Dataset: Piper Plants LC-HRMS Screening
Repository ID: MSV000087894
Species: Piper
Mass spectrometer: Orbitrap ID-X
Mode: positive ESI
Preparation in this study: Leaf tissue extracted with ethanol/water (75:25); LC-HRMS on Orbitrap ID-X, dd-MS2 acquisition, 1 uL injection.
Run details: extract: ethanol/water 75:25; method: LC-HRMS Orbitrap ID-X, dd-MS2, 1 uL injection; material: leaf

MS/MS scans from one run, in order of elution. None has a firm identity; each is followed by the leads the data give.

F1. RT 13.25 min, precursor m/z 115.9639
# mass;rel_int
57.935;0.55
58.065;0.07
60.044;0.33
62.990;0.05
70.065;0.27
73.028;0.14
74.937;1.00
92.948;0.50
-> Likely nickel adduct ion: NiC2H4NO+.

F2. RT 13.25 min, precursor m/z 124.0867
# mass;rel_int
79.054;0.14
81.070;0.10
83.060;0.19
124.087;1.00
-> Ion formula C6H10N3+; adduct and structure open.

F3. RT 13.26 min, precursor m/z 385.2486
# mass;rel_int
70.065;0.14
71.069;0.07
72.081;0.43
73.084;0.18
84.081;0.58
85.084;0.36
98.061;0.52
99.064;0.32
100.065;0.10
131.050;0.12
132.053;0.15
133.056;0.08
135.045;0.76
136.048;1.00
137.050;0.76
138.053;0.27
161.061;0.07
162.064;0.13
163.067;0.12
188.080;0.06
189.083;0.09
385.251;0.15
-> Low-mass fragments fit 98.061 C5H8NO+, 84.081 C5H10N+, 72.081 C4H10N+, 70.065 C4H8N+. Often a marker: 84.081 (lysine or pipecolate immonium); isomers are possible.

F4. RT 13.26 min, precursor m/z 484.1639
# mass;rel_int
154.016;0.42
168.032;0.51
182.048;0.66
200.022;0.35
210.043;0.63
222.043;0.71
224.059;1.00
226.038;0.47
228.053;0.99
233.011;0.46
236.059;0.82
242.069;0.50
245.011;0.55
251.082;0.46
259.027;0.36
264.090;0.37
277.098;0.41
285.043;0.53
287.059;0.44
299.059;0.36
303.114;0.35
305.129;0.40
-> Tentative formulas, best first: C22H30NO9S+ 0.74. Assuming C22H30NO9S+: fragment formulas: 299.059 C13H15O6S+, 287.059 C12H15O6S+, 285.043 C12H13O6S+, 264.090 C10H18NO5S+, 259.027 C10H11O6S+, 245.011 C9H9O6S+, 242.069 C7H16NO6S+, 236.059 C8H14NO5S+, 233.011 C8H9O6S+, 228.053 C6H14NO6S+, 226.038 C6H12NO6S+, 224.059 C7H14NO5S+, 222.043 C7H12NO5S+, 210.043 C6H12NO5S+, 200.022 C4H10NO6S+, 182.048 C5H12NO4S+, 168.032 C4H10NO4S+, 154.016 C3H8NO4S+.

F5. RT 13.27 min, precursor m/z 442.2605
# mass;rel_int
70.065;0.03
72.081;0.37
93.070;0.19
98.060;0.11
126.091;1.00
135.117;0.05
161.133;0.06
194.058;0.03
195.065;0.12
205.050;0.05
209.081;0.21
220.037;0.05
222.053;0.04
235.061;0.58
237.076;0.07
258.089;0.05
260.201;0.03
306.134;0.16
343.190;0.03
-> Likely formula C26H35NO5 ([M+H]+, ion C26H36NO5+).
Assigned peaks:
306.134 C16H20NO5+
237.076 C12H13O5+
235.061 C12H11O5+
209.081 C11H13O4+
205.050 C11H9O4+
195.065 C10H11O4+
161.133 C12H17+
135.117 C10H15+
126.091 C7H12NO+
98.060 C5H8NO+
93.070 C7H9+
72.081 C4H10N+

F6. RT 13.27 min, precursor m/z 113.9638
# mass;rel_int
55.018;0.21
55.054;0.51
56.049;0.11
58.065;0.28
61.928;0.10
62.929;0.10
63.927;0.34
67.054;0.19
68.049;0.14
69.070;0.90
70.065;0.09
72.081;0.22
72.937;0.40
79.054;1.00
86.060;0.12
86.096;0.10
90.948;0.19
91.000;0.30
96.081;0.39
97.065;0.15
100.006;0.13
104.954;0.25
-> No confident match or formula.

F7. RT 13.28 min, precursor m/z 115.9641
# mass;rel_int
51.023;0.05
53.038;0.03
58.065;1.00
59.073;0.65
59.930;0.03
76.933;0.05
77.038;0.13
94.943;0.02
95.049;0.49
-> No confident match or formula.

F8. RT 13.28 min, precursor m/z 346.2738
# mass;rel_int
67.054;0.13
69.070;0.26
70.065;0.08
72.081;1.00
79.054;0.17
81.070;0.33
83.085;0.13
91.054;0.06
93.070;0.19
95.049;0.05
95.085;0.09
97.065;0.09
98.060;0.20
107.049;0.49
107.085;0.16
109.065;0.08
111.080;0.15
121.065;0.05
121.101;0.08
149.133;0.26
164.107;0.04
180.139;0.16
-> Likely formula C22H35NO2 ([M+H]+, ion C22H36NO2+).
Assigned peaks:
180.139 C11H18NO+
149.133 C11H17+
121.101 C9H13+
121.065 C8H9O+
111.080 C7H11O+
109.065 C7H9O+
107.085 C8H11+
107.049 C7H7O+
98.060 C5H8NO+
97.065 C6H9O+
95.085 C7H11+
95.049 C6H7O+
93.070 C7H9+
91.054 C7H7+
83.085 C6H11+
81.070 C6H9+
79.054 C6H7+
72.081 C4H10N+
70.065 C4H8N+
69.070 C5H9+
67.054 C5H7+

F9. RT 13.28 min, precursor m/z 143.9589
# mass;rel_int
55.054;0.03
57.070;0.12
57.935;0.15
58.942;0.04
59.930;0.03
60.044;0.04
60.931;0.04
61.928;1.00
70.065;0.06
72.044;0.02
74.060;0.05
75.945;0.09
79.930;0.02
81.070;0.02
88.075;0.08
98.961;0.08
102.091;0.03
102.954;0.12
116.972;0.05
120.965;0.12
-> Reads as inorganic or metal-containing ion.

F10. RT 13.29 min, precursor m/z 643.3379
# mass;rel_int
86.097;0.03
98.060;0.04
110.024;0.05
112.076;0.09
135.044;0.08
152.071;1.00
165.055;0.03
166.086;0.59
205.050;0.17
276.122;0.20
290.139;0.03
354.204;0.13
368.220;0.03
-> Likely formula C38H46N2O7 ([M+H]+, ion C38H47N2O7+). Class: Benzodioxoles. A better scan would help confirm this.
Assigned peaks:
354.204 C19H30O6+•
276.122 C15H18NO4+
205.050 C11H9O4+
166.086 C9H12NO2+
152.071 C8H10NO2+
135.044 C8H7O2+
112.076 C6H10NO+
110.024 C5H4NO2+

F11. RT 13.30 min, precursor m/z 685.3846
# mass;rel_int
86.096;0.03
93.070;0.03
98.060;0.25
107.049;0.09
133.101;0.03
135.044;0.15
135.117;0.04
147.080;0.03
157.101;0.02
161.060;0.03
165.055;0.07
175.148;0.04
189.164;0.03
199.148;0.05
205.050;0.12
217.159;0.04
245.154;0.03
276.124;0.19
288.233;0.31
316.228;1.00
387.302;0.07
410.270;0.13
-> Low-mass fragments fit 107.049 C7H7O+, 98.060 C5H8NO+.

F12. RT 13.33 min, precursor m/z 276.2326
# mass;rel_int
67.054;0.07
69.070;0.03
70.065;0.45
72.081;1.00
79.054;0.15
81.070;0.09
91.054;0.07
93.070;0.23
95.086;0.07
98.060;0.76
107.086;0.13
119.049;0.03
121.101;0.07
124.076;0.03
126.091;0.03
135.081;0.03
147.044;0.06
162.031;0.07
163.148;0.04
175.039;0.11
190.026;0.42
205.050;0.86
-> A weak lead: FA 14:3 amide of pyrrolidine, C18H29NO, [M+H]+.
Assigned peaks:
121.101 C9H13+
107.086 C8H11+
98.060 C5H8NO+
95.086 C7H11+
93.070 C7H9+
91.054 C7H7+
81.070 C6H9+
79.054 C6H7+
72.081 C4H10N+
70.065 C4H8N+
67.054 C5H7+

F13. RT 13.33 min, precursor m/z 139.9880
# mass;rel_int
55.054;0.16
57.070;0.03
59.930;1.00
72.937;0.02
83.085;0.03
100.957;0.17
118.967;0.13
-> Reads as inorganic or metal-containing ion. A better scan would help confirm this.

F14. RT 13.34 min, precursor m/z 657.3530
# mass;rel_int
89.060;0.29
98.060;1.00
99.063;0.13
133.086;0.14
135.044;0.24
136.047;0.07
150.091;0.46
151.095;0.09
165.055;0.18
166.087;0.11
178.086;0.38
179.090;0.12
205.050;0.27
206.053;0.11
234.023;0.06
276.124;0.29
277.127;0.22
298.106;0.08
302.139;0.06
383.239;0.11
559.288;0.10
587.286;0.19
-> Low-mass fragments fit 150.091 C9H12NO+, 133.086 C6H13O3+, 98.060 C5H8NO+, 89.060 C4H9O2+. Often a marker: 89.060 (polyethylene glycol unit); isomers are possible.

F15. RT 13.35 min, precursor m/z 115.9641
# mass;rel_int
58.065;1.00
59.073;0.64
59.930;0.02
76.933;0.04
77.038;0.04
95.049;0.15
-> Unassigned.

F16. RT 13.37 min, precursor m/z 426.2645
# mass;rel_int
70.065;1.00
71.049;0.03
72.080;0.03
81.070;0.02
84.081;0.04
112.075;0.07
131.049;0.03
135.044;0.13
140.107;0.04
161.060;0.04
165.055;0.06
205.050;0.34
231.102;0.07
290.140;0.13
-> Likely formula C26H35NO4 ([M+H]+, ion C26H36NO4+). A better scan would help confirm this.
Assigned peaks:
290.140 C16H20NO4+
231.102 C14H15O3+
205.050 C11H9O4+
165.055 C9H9O3+
161.060 C10H9O2+
135.044 C8H7O2+
112.075 C6H10NO+
70.065 C4H8N+

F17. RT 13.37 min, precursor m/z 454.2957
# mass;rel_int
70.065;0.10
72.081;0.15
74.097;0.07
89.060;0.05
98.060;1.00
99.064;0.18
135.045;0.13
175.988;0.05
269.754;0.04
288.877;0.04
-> Tentative composition C28H40NO4+.
Possible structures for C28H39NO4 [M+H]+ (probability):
9% CC(C)C1=CC23CCC4C(C)(C(=O)N5CCCC5)CCCC4(C)C2CC1C1C(=O)OC(=O)C13
5% CC(=O)C1=CCC2C3CC=C4CC(OC(=O)CCN5C=COCC5)CCC4(C)C3CCC12C (in silico)
86% other
Assigned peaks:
98.060 C5H8NO+
74.097 C4H12N+
72.081 C4H10N+
70.065 C4H8N+

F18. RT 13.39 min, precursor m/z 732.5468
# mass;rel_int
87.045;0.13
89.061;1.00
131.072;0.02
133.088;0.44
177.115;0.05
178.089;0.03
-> Ion formula C36H78NO13+; adduct and structure open. A better scan would help confirm this.

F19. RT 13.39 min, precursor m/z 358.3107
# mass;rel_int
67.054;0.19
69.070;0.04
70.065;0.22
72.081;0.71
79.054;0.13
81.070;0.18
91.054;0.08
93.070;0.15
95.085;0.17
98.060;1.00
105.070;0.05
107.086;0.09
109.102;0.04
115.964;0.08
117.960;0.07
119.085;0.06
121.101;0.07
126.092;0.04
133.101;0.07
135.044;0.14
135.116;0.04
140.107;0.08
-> Probably FA 20:4 amide of pyrrolidine, C24H39NO, as [M+H]+.
Assigned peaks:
140.107 C8H14NO+
135.116 C10H15+
133.101 C10H13+
126.092 C7H12NO+
121.101 C9H13+
119.085 C9H11+
109.102 C8H13+
107.086 C8H11+
105.070 C8H9+
98.060 C5H8NO+
95.085 C7H11+
93.070 C7H9+
91.054 C7H7+
81.070 C6H9+
79.054 C6H7+
72.081 C4H10N+
70.065 C4H8N+
69.070 C5H9+
67.054 C5H7+

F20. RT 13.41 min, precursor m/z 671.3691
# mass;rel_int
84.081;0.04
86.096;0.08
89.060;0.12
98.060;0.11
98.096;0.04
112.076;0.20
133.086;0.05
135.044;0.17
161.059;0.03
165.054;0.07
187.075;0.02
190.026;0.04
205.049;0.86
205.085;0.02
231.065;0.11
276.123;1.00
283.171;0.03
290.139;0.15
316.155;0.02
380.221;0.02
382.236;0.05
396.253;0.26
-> Tentative composition C38H52N2NaO7+. Another ion of the same compound would help confirm this.
Assigned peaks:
396.253 C25H34NO3+
382.236 C22H33NNaO3+
290.139 C16H20NO4+
276.123 C15H18NO4+
231.065 C13H11O4+
205.049 C11H9O4+
165.054 C9H9O3+
135.044 C8H7O2+
112.076 C6H10NO+
98.096 C6H12N+
98.060 C5H8NO+
86.096 C5H12N+
84.081 C5H10N+

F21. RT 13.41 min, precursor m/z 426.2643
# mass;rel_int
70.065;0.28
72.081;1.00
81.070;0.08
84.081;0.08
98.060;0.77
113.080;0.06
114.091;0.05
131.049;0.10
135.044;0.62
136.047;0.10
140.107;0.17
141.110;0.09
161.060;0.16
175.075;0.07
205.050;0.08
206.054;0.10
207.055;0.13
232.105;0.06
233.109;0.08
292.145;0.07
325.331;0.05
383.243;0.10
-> Likely formula C26H35NO4 ([M+H]+, ion C26H36NO4+). Class: Benzodioxoles.
Assigned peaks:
205.050 C11H9O4+
175.075 C11H11O2+
161.060 C10H9O2+
140.107 C8H14NO+
135.044 C8H7O2+
131.049 C9H7O+
114.091 C6H12NO+
98.060 C5H8NO+
84.081 C5H10N+
81.070 C6H9+
72.081 C4H10N+
70.065 C4H8N+

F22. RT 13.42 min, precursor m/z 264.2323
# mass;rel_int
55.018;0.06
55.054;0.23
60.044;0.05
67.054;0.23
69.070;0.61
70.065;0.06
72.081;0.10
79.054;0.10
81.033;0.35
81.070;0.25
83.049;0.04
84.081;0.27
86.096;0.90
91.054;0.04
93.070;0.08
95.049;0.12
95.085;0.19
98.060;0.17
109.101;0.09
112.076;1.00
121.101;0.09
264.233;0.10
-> A weak lead: FA 12:2 amide of piperidine, C17H29NO, [M+H]+.
Assigned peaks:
264.233 C17H30NO+ precursor
121.101 C9H13+
112.076 C6H10NO+
109.101 C8H13+
98.060 C5H8NO+
95.085 C7H11+
95.049 C6H7O+
93.070 C7H9+
91.054 C7H7+
86.096 C5H12N+
84.081 C5H10N+
83.049 C5H7O+
81.070 C6H9+
81.033 C5H5O+
79.054 C6H7+
72.081 C4H10N+
70.065 C4H8N+
69.070 C5H9+
67.054 C5H7+
60.044 C2H6NO+
55.054 C4H7+
55.018 C3H3O+
